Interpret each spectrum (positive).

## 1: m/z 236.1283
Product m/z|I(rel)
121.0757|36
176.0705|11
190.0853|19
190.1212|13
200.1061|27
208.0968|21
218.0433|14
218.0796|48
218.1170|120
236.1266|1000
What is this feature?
C13H18NO3+; most likely C13H17NO3 as [M+H]+. No structure assigned. (p = 0.86). Elutes at 126 s.
Peak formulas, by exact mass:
  236.1266 = C13H18NO3+ (precursor)
  218.1170 = C13H16NO2+ loss of H2O
  208.0968 = C11H14NO3+ loss of C2H4
  200.1061 = C13H14NO+ loss of 2 H2O
  190.1212 = C12H16NO+ loss of CH2O2
  190.0853 = C11H12NO2+ loss of C2H6O
  176.0705 = C10H10NO2+ loss of C3H8O
Structure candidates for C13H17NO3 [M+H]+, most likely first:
  Virosine B, O=C1C=C2CC3C(O)CC2(O1)C1CCCCN31 8%
  O=C1C=C2CC(O)C3CC2(O1)C1CCCCN31 4%
  none of these 88%

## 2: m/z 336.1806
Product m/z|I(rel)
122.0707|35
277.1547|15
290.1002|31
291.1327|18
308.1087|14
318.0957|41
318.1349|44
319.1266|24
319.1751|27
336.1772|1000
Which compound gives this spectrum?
Best ion formula, uncertain: C18H26NO5+. This spectrum alone may not be enough to confirm it. Elutes at 142 s.

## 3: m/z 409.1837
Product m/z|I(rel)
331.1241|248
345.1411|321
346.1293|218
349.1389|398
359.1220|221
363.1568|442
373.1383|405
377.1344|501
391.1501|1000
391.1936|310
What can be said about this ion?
Best ion formula, uncertain: C16H34KO9+. Another ion of the same compound would help confirm this. Elutes at 195 s.

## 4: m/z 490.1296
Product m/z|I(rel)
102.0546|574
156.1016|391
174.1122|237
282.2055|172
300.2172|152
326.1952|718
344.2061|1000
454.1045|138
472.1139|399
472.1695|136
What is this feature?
Low-mass fragments fit 174.1122 C8H16NO3+, 156.1016 C8H14NO2+, 102.0546 C4H8NO2+. Elutes at 238 s.

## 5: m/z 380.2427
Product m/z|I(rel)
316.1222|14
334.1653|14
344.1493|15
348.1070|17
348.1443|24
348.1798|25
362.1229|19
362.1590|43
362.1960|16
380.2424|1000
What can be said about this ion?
Best ion formula, uncertain: C21H34NO5+. Another ion of the same compound would help confirm this. Elutes at 252 s.

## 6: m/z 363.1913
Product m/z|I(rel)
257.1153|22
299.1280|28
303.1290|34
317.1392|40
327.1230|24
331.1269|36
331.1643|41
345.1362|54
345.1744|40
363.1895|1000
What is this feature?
Neutral losses: CH4O to 331.1643. Elutes at 276 s.

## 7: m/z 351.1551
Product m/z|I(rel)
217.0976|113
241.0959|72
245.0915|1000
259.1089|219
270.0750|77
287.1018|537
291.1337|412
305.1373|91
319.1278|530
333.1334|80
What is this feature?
C17H23N2O6+; most likely C17H22N2O6 as [M+H]+. No structure assigned. (p = 0.86). Elutes at 320 s.
Peak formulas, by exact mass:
  319.1278 = C16H19N2O5+ loss of CH4O
  291.1337 = C15H19N2O4+ loss of C2H4O2
  287.1018 = C15H15N2O4+ loss of C2H8O2
  270.0750 = C15H12NO4+ loss of C2H11NO2
  245.0915 = C13H13N2O3+
  241.0959 = C14H13N2O2+

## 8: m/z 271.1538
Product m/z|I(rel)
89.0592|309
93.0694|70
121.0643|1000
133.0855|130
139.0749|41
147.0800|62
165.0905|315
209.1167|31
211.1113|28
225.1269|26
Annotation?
Likely 2-[2-[2-(2-phenoxyethoxy)ethoxy]ethoxy]ethanol, OCCOCCOCCOCCOc1ccccc1 (C14H22O5, [M+H]+). Class: Phenol ethers. (p = 0.76). Elutes at 329 s.
Peak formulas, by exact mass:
  165.0905 = C10H13O2+
  147.0800 = C10H11O+
  139.0749 = C8H11O2+
  133.0855 = C6H13O3+
  121.0643 = C8H9O+
  93.0694 = C7H9+
  89.0592 = C4H9O2+
Structure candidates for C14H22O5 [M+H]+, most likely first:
  2-[2-[2-(2-phenoxyethoxy)ethoxy]ethoxy]ethanol, OCCOCCOCCOCCOc1ccccc1 76%
  none of these 24%

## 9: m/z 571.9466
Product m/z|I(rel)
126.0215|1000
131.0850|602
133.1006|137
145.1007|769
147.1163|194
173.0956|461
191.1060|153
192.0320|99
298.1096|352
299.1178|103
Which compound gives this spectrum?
Low-mass fragments fit 147.1163 C11H15+, 145.1007 C11H13+, 133.1006 C10H13+, 131.0850 C10H11+. Elutes at 403 s.

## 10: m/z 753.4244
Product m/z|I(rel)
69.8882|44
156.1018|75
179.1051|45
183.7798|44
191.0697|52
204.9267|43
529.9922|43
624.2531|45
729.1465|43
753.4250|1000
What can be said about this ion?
Best ion formula, uncertain: C34H66NaO16+. Another ion of the same compound would help confirm this. Elutes at 440 s.

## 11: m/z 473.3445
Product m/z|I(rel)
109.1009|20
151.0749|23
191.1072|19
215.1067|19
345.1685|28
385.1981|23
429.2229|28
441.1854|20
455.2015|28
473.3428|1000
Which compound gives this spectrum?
The ion is C24H50NaO7+. Another ion of the same compound would help confirm this. Elutes at 446 s.

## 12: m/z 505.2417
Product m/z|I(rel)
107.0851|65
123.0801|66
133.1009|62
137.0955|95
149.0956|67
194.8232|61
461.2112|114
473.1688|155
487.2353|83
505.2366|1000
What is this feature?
Best ion formula, uncertain: C25H38NaO9+. This scan alone may not settle the call. (p = 0.78). Elutes at 447 s.
Peak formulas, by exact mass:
  505.2366 = C25H38NaO9+ (precursor)
  149.0956 = C10H13O+
  137.0955 = C9H13O+
  133.1009 = C10H13+
  123.0801 = C8H11O+
  107.0851 = C8H11+

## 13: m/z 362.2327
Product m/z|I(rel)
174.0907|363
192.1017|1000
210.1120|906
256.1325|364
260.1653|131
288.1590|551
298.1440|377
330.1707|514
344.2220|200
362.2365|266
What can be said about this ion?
C21H32NO4+; most likely C21H31NO4 as [M+H]+. No structure assigned. (p = 0.74). Elutes at 488 s.
Peak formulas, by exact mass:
  288.1590 = C17H22NO3+ loss of C4H10O
  210.1120 = C11H16NO3+
  192.1017 = C11H14NO2+
  174.0907 = C11H12NO+

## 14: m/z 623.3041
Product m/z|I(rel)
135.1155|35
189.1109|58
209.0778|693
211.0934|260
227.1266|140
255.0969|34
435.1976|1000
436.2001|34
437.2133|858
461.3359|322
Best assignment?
C30H48NaO12+; most likely C30H48O12 as [M+Na]+. No structure assigned. (p = 0.86). Elutes at 500 s.
Peak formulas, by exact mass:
  437.2133 = C21H34NaO8+
  435.1976 = C21H32NaO8+
  227.1266 = C12H19O4+
  211.0934 = C9H16NaO4+
  209.0778 = C9H14NaO4+
  189.1109 = C9H17O4+

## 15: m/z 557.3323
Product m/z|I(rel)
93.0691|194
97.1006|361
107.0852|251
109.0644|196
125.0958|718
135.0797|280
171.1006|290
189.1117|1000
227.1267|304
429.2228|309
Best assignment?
Best ion formula, uncertain: C29H49O10+. (p = 0.60). Elutes at 504 s.
Peak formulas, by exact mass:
  227.1267 = C12H19O4+
  189.1117 = C9H17O4+
  171.1006 = C9H15O3+
  135.0797 = C9H11O+
  125.0958 = C8H13O+
  109.0644 = C7H9O+
  107.0852 = C8H11+
  97.1006 = C7H13+
  93.0691 = C7H9+

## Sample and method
Source given for the study: environmental samples
Mass spectrometer: LTQ Orbitrap Elite
Material: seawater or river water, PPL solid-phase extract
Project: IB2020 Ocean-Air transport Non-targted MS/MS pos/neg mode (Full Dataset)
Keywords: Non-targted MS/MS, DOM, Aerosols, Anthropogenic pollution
